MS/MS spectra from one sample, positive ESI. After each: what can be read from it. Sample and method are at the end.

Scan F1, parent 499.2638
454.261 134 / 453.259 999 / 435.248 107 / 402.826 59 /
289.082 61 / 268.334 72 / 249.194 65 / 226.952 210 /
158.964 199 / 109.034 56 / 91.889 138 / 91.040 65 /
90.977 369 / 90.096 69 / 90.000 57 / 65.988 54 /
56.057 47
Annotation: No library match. No confident formula. Neutral losses: CH2O2 to 453.259, CH2O2 + H2O to 435.248. It comes off at 257 s.

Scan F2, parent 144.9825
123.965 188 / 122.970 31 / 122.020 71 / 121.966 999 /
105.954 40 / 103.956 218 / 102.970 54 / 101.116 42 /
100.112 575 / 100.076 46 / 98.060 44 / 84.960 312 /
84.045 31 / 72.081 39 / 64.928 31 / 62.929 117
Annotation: Reads as inorganic or metal-containing ion. (p = 0.80). It comes off at 258 s.

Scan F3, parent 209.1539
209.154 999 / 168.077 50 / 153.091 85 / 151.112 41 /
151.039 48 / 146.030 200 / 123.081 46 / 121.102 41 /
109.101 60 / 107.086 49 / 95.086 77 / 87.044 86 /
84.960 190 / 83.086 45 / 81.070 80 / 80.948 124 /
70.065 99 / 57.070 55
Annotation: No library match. No confident formula. Neutral losses: C4H8 to 153.091. Small ions: 153.091 C9H13O2+, 151.112 C10H15O+, 123.081 C8H11O+, 121.102 C9H13+, 109.101 C8H13+, 107.086 C8H11+, 95.086 C7H11+, 87.044 C4H7O2+, 83.086 C6H11+, 81.070 C6H9+, 57.070 C4H9+. It comes off at 259 s.

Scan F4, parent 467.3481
432.310 162 <C26H42NO4+> / 415.304 298 / 414.300 999 <C26H40NO3+> / 339.268 224 <C24H35O+> /
321.258 131 <C24H33+> / 262.923 60 / 215.180 130 <C16H23+> / 202.168 62 /
201.164 222 <C15H21+> / 189.164 98 <C14H21+> / 175.148 101 <C13H19+> / 161.133 109 <C12H17+> /
158.081 224 <C7H12NO3+> / 135.117 90 <C10H15+> / 133.101 75 <C10H13+> / 128.954 87 /
81.070 67 <C6H9+> / 76.040 246 <C2H6NO2+>
Annotation: Likely Glycoursodeoxycholic acid, CC(CCC(=O)NCC(=O)O)C1CCC2C3C(O)CC4CC(O)CCC4(C)C3CCC12C or a close isomer (C26H43NO5, [M+NH4]+). Likely class: Steroids and steroid derivatives. (p = 0.81). It comes off at 261 s.

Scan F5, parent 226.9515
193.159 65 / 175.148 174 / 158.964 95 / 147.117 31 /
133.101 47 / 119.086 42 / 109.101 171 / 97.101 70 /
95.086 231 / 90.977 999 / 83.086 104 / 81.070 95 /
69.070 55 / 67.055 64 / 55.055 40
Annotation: Probably not a sample metabolite as such: salt cluster ion, C3HO4F3Na3+. (p = 0.95). It comes off at 262 s.

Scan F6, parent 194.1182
194.118 999 <C11H16NO2+ (precursor)> / 172.978 166 / 170.973 141 / 149.962 210 /
138.067 261 <C8H10O2+•> / 135.117 823 <C10H15+> / 135.044 444 <C8H7O2+> / 133.086 146 /
131.951 179 / 130.017 223 / 126.972 144 / 125.964 105 /
113.940 99 / 93.070 109 <C7H9+> / 89.060 816 / 83.930 97 /
73.029 142 <C3H5O2+> / 58.066 109 <C3H8N+>
Annotation: Tentative composition C11H16NO2+. This scan alone may not settle the call. (p = 0.74). It comes off at 263 s.

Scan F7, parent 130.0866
130.087 461 <C6H12NO2+ (precursor)> / 113.964 315 / 97.008 156 / 88.953 291 /
88.076 197 <C4H10NO+> / 88.023 103 / 88.004 143 / 87.004 375 /
86.097 490 <C5H12N+> / 86.060 114 <C4H8NO+> / 85.048 115 / 84.081 569 <C5H10N+> /
84.045 999 <C4H6NO+> / 74.097 130 <C4H12N+> / 74.024 303 <C2H4NO2+> / 72.081 92 <C4H10N+> /
71.049 79 <C4H7O+> / 60.045 238 <C2H6NO+>
Annotation: C6H12NO2+; most likely C6H11NO2 as [M+H]+. No structure assigned. (p = 0.80). It comes off at 264 s.

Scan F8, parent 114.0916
114.092 999 <C6H12NO+ (precursor)> / 100.024 15 / 98.097 19 / 97.065 39 <C6H9O+> /
96.081 100 <C6H10N+> / 86.096 10 <C5H12N+> / 86.060 14 <C4H8NO+> / 80.035 56 /
79.054 62 <C6H7+> / 72.937 28 / 72.081 154 <C4H10N+> / 72.028 45 /
71.029 249 / 70.065 93 <C4H8N+> / 69.070 38 <C5H9+> / 68.050 20 <C4H6N+> /
58.066 13 <C3H8N+> / 55.055 22 <C4H7+>
Annotation: C6H12NO+; most likely C6H11NO as [M+H]+. No structure assigned. (p = 0.74). It comes off at 264 s.

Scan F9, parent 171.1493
171.149 999 <C9H19N2O+ (precursor)> / 150.015 155 / 148.977 197 / 142.147 195 /
130.967 132 / 128.144 104 <C8H18N+> / 125.096 168 <C8H13O+> / 111.081 217 <C7H11O+> /
107.086 136 <C8H11+> / 100.112 670 <C6H14N+> / 93.070 104 <C7H9+> / 89.071 679 <C3H9N2O+> /
88.953 530 / 83.086 236 <C6H11+> / 72.081 118 <C4H10N+> / 72.045 458 <C3H6NO+> /
69.070 132 <C5H9+> / 67.055 98 <C5H7+>
Annotation: C9H19N2O+; most likely C9H18N2O as [M+H]+. No structure assigned. (p = 0.82). It comes off at 264 s.

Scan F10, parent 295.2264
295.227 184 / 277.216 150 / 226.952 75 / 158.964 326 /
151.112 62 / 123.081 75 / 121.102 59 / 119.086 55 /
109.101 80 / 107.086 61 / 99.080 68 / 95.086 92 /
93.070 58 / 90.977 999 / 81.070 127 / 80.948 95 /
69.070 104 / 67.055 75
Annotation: C18H31O3+; most likely C18H30O3 as [M+H]+. No structure assigned. Much of the strong signal is not assigned to this ion. It comes off at 265 s.

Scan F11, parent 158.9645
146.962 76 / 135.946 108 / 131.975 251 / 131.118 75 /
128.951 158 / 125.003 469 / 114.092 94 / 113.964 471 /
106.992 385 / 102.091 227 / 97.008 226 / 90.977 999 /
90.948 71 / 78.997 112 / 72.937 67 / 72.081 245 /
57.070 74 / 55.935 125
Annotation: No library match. No confident formula. Neutral losses: HPO3 to 78.997. It comes off at 265 s.

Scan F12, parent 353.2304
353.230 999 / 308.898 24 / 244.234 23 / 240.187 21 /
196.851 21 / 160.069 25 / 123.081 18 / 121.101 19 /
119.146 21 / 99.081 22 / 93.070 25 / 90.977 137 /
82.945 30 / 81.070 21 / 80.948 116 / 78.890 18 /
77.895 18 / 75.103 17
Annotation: Tentative composition C18H34NaO5+. This scan alone may not settle the call. It comes off at 265 s.

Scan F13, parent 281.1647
281.165 999 <C18H21N2O+ (precursor)> / 239.118 461 <C15H15N2O+> / 238.110 153 <C15H14N2O+•> / 234.961 63 /
226.106 124 / 225.102 554 <C14H13N2O+> / 224.094 58 <C14H12N2O+•> / 189.115 119 <C12H15NO+•> /
188.107 102 <C12H14NO+> / 147.068 103 <C9H9NO+•> / 146.060 136 <C9H8NO+> / 144.928 67 /
142.074 75 / 123.080 55 <C8H11O+> / 95.086 84 <C7H11+> / 90.977 53 /
82.945 173 / 57.070 66 <C4H9+>
Annotation: Tentative composition C18H21N2O+. (p = 0.73). It comes off at 267 s.

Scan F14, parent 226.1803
193.159 215 / 175.148 688 / 151.148 164 <C11H19+> / 147.117 172 <C11H15+> /
133.102 265 <C10H13+> / 123.117 119 <C9H15+> / 119.086 234 <C9H11+> / 111.081 177 <C7H11O+> /
109.101 657 <C8H13+> / 97.101 334 <C7H13+> / 97.065 164 <C6H9O+> / 95.086 999 <C7H11+> /
93.070 143 <C7H9+> / 90.977 218 / 83.086 479 <C6H11+> / 81.070 453 <C6H9+> /
69.070 290 <C5H9+> / 67.055 329 <C5H7+>
Annotation: Tentative composition C13H24NO2+. (p = 0.85). It comes off at 268 s.

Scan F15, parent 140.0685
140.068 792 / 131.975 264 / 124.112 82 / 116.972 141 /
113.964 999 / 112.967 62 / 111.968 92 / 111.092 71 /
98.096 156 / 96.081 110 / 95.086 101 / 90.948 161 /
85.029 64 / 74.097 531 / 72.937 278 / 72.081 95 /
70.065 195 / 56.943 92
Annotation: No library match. No confident formula. Small ions: 72.081 C4H10N+, 70.065 C4H8N+. Commonly read as 70.065 (proline immonium), though other structures fit. It comes off at 268 s.

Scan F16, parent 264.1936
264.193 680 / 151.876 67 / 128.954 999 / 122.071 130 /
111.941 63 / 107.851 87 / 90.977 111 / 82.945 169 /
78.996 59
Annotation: Composition C14H27NNaO2+; not identified further. This ion alone may not settle the call. Much of the strong signal is not assigned to this ion. It comes off at 269 s.

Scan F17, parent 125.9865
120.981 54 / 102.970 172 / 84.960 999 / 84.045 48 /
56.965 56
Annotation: Probably not a sample metabolite as such: calcium adduct ion, CaC3H4NO2+. (p = 0.65). It comes off at 270 s.

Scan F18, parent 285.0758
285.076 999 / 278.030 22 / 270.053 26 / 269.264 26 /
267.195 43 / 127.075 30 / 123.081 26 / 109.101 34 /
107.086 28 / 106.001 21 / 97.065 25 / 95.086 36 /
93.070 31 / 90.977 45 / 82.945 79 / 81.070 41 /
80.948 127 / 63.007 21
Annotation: Tentative composition C16H13O5+. This spectrum alone may not be enough to confirm it. It comes off at 271 s.

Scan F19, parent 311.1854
311.184 56 <C17H27O5+ (precursor)> / 293.212 44 / 293.175 72 <C17H25O4+> / 255.123 125 <C13H19O5+> /
248.901 44 / 238.116 147 / 237.112 789 <C13H17O4+> / 210.121 150 /
209.118 999 <C12H17O3+> / 181.123 42 <C11H17O2+> / 158.964 44 / 153.055 61 <C8H9O3+> /
107.967 82 / 106.951 51 / 95.086 65 <C7H11+> / 93.070 44 <C7H9+> /
90.977 99 / 57.070 172 <C4H9+>
Annotation: C17H27O5+; most likely C17H26O5 as [M+H]+. No structure assigned. (p = 0.79). It comes off at 272 s.

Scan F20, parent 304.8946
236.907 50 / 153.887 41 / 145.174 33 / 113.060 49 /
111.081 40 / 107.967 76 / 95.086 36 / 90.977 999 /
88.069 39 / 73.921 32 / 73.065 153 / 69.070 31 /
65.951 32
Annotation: Reads as inorganic or metal-containing ion. (p = 0.80). It comes off at 272 s.

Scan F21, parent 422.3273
422.327 999 <C25H44NO4+ (precursor)> / 397.831 67 / 384.992 85 / 281.769 75 /
189.208 63 / 163.030 88 / 146.082 739 <C6H12NO3+> / 128.071 501 <C6H10NO2+> /
117.157 65 / 100.076 83 <C5H10NO+> / 90.977 221 / 87.044 183 <C4H7O2+> /
82.945 168 / 76.944 60 / 63.985 57 / 60.045 102 <C2H6NO+>
Annotation: Tentative composition C25H44NO4+. This scan alone may not settle the call. (p = 0.71). It comes off at 273 s.

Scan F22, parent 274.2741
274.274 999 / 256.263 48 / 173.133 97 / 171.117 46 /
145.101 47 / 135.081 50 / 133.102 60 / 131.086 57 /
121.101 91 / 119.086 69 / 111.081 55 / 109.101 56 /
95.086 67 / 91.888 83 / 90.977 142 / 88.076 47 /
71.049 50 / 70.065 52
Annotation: Tentative composition C16H36NO2+. This scan alone may not settle the call. It comes off at 273 s.

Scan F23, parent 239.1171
239.118 999 <C15H15N2O+ (precursor)> / 224.095 48 <C14H12N2O+•> / 195.123 53 / 163.112 47 /
147.068 195 <C9H9NO+•> / 146.060 204 <C9H8NO+> / 133.086 175 / 125.097 48 /
123.081 318 <C8H11O+> / 121.101 79 / 113.060 57 / 95.086 85 <C7H11+> /
91.889 91 / 91.054 107 <C7H7+> / 90.977 102 / 89.060 270 /
81.070 73 <C6H9+> / 57.070 85 <C4H9+>
Annotation: Tentative composition C15H15N2O+. This scan alone may not settle the call. (p = 0.63). It comes off at 274 s.

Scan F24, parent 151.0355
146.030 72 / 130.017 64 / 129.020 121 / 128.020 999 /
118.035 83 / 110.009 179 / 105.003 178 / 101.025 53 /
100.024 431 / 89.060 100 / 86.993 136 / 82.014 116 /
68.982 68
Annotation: Probably not a sample metabolite as such: magnesium adduct ion, MgC5H7N2O2+. (p = 0.79). It comes off at 276 s.

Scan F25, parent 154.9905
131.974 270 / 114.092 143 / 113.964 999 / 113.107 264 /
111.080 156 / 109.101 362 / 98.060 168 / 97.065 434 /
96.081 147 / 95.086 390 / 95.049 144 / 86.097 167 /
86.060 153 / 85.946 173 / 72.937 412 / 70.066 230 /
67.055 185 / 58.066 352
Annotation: Probably not a sample metabolite as such: iron adduct ion, FeC4H7N2O+. (p = 0.97). It comes off at 278 s.

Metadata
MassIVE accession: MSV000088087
